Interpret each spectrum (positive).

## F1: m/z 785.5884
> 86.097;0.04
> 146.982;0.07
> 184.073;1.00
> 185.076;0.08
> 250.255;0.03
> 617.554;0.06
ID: Likely the lipid PC 36:3 (C44H82NO8P, [M+H]+). The selected precursor is its M+1 isotope peak. Confidence 0.83. The spectrum may be mixed. Retention 882 s. CE 30.

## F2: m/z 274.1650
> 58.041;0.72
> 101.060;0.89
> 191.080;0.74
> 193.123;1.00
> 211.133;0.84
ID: Ion formula probably C13H24NO5+. A better scan would help confirm this. Confidence 0.83. The spectrum may be mixed. Retention 882 s. CE 30.
Peaks:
101.060 = C5H9O2+
211.133 = C12H19O3+ (loss of CH5NO2)

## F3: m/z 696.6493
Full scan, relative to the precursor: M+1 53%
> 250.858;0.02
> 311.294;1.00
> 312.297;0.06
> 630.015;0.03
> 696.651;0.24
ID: Ion formula probably C43H86NO5+. Confidence 0.72. Retention 882 s. CE 30.
Possible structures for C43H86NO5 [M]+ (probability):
2-hydroxyethyl-methyl-bis(2-octadecanoyloxyethyl)azanium, CCCCCCCCCCCCCCCCCC(=O)OCC[N+](C)(CCO)CCOC(=O)CCCCCCCCCCCCCCCCC: 0.26
none of these: 0.74
Peaks:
311.294 = C20H39O2+
696.651 = C43H86NO5+ (precursor)

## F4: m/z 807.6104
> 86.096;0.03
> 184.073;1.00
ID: Ion formula probably C47H85NO7P+. The spectrum may be mixed. Retention 882 s. CE 30.

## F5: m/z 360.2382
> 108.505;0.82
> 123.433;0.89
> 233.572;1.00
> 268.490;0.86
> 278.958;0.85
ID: Ion formula probably C18H34NO6+. A better scan would help confirm this. Much of the strong signal is not assigned to this ion. The spectrum may be mixed. Retention 882 s. CE 30.

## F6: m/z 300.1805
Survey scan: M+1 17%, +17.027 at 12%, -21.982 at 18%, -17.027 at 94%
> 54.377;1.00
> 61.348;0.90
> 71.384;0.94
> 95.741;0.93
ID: Ion formula probably C15H26NO5+. A better scan would help confirm this. Much of the strong signal is not assigned to this ion. Retention 882 s. CE 30.

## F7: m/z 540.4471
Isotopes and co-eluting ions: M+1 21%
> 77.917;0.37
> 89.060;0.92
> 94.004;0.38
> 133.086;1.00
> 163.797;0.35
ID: Ion formula probably C28H62NO8+. Confidence 0.62. Retention 882 s. CE 30.
Possible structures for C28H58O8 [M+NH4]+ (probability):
CCCCCCCCCCCCCCOCCOCCOCCOCCOCCOCCOCCO: 0.26
none of these: 0.74

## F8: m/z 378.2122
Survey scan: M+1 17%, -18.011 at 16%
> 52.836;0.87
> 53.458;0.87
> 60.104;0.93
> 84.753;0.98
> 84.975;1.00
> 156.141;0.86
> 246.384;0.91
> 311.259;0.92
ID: Ion formula probably C17H32NO8+. A better scan would help confirm this. Much of the strong signal is not assigned to this ion. Retention 883 s. CE 30.

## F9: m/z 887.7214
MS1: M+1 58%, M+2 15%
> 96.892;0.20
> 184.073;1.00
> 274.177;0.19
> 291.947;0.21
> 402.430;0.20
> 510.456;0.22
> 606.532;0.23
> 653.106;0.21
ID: Ion formula probably C50H100N2O8P+. Confidence 0.52. Retention 883 s. CE 30.
Peaks:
184.073 = C5H15NO4P+

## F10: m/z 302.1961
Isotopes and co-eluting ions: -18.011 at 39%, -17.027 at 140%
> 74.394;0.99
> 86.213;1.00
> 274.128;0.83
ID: Ion formula probably C15H28NO5+. A better scan would help confirm this. Much of the strong signal is not assigned to this ion. Retention 884 s. CE 30.

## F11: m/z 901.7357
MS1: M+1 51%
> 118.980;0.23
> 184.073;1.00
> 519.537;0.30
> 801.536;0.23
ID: Ion formula probably C51H102N2O8P+. Retention 884 s. CE 30.
Peaks:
184.073 = C5H15NO4P+

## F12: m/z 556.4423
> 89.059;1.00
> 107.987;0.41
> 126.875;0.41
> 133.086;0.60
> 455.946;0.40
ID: Ion formula probably C28H62NO9+. Confidence 0.64. Retention 884 s. CE 30.
Possible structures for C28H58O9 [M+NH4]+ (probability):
Octaethylene glycol monododecyl ether, CCCCCCCCCCCCOCCOCCOCCOCCOCCOCCOCCOCCO: 0.30
CCCCCCCOCCOCCOCCOCCOCCOCCOCCOCCOCCCCC: 0.06
CCCCCCOCCOCCOCCOCCOCCOCCOCCOCCOCCCCCC: 0.06
none of these: 0.58
Peaks:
89.059 = C4H9O2+
133.086 = C6H13O3+

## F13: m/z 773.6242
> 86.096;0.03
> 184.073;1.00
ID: Likely the lipid PC O-36:2 (C44H86NO7P, [M+H]+). The selected precursor is its M+1 isotope peak. Confidence 0.85. Retention 885 s. CE 30.

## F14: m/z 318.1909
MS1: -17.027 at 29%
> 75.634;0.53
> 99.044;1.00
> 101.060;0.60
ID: Ion formula probably C15H28NO6+. A better scan would help confirm this. Confidence 0.87. Retention 885 s. CE 30.
Peaks:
99.044 = C5H7O2+
101.060 = C5H9O2+

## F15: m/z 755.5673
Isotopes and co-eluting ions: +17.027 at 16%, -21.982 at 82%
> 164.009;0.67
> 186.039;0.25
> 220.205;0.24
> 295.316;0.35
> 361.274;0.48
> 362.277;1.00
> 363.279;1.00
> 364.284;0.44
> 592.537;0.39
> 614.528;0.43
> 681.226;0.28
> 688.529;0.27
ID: Ion formula probably C40H81N2NaO7P+. Another ion of the same compound would help confirm this. Confidence 0.76. Retention 885 s. CE 30.
Peaks:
164.009 = C2H8NNaO4P+
220.205 = C15H26N+

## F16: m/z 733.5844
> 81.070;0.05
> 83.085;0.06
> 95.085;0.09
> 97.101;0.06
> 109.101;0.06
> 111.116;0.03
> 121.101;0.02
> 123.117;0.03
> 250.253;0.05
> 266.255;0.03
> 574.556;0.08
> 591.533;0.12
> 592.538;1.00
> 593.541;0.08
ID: Ion formula probably C40H82N2O7P+. The spectrum may be mixed. Retention 885 s. CE 30.

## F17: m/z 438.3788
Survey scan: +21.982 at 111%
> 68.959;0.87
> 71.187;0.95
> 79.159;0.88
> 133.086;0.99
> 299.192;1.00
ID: Ion formula probably C23H52NO6+. A better scan would help confirm this. Much of the strong signal is not assigned to this ion. Retention 885 s. CE 30.

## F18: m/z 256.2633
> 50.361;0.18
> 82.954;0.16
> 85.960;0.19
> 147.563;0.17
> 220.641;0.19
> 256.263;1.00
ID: Ion formula probably C16H34NO+. Another ion of the same compound would help confirm this. Retention 885 s. CE 30.

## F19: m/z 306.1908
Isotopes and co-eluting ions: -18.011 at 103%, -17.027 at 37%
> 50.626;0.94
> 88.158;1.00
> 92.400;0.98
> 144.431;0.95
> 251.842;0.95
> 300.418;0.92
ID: Ion formula probably C14H28NO6+. Another ion of the same compound would help confirm this. Much of the strong signal is not assigned to this ion. Retention 885 s. CE 30.

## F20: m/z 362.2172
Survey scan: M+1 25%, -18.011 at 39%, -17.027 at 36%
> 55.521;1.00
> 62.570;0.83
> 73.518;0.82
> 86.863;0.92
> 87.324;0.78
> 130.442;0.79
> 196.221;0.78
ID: Ion formula probably C17H32NO7+. A better scan would help confirm this. Much of the strong signal is not assigned to this ion. Retention 886 s. CE 30.

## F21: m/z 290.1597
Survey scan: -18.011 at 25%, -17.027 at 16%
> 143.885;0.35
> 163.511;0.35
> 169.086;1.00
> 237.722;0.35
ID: Ion formula probably C13H24NO6+. A better scan would help confirm this. Much of the strong signal is not assigned to this ion. Retention 886 s. CE 30.

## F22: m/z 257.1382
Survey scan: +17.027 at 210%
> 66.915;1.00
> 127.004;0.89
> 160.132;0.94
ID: Ion formula probably C13H21O5+. Another ion of the same compound would help confirm this. Retention 886 s. CE 30.

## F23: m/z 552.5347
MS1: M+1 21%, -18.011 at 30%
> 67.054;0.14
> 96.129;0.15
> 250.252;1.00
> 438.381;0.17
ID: Likely the lipid Cer 35:1;O2 (C35H69NO3, [M+H]+). Confidence 0.72. Retention 886 s. CE 30.
Peaks:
67.054 = C5H7+
250.252 = C17H32N+

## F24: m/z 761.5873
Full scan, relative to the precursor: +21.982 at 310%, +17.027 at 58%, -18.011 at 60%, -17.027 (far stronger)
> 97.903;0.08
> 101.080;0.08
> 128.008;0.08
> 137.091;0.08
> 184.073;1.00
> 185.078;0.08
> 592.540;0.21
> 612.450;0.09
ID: [M+H]+ of C42H82NO8P; a weak lead is PE-NMe2(20:1(11Z)/15:0), CCCCCCCCC=CCCCCCCCCCC(=O)OCC(COP(=O)(O)OCCN(C)C)OC(=O)CCCCCCCCCCCCCC or something close to it. Class: Glycerophospholipids. The selected precursor is its M+1 isotope peak. Confidence 0.52. Retention 886 s. CE 30.

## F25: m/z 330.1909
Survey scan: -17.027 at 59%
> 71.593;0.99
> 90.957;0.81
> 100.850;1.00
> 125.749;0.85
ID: Ion formula probably C16H28NO6+. A better scan would help confirm this. Much of the strong signal is not assigned to this ion. Retention 887 s. CE 30.

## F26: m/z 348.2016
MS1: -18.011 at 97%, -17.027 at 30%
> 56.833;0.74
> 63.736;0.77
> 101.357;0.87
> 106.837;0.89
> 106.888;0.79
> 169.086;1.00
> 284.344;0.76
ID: Ion formula probably C16H30NO7+. Another ion of the same compound would help confirm this. Much of the strong signal is not assigned to this ion. Retention 887 s. CE 30.

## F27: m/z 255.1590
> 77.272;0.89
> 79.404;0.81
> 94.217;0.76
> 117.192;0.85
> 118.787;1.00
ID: Ion formula probably C14H23O4+. A better scan would help confirm this. Much of the strong signal is not assigned to this ion. The spectrum may be mixed. Retention 887 s. CE 30.

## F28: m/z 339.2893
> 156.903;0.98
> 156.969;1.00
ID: The ion is C21H39O3+. A better scan would help confirm this. Much of the strong signal is not assigned to this ion. Retention 887 s. CE 30.

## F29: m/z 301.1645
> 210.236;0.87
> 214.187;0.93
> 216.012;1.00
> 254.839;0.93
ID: Ion formula probably C15H25O6+. Another ion of the same compound would help confirm this. Much of the strong signal is not assigned to this ion. Retention 887 s. CE 30.

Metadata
Sample origin: Caenorhabditis elegans
Mass spectrometer: Thermo Orbitrap ID-X Tribrid
Run details: material: whole worms (day 1 adults); method: positive mode lipidomics, C18; time: day 1 adult; medium: NGM plates with OP50, 51 mM NaCl; genotype: wild type; chromatography: Reversed phase; Thermo Accucore Vanquish C18+ UHPLC (100 x 2.1mm, 1.5um)
Study: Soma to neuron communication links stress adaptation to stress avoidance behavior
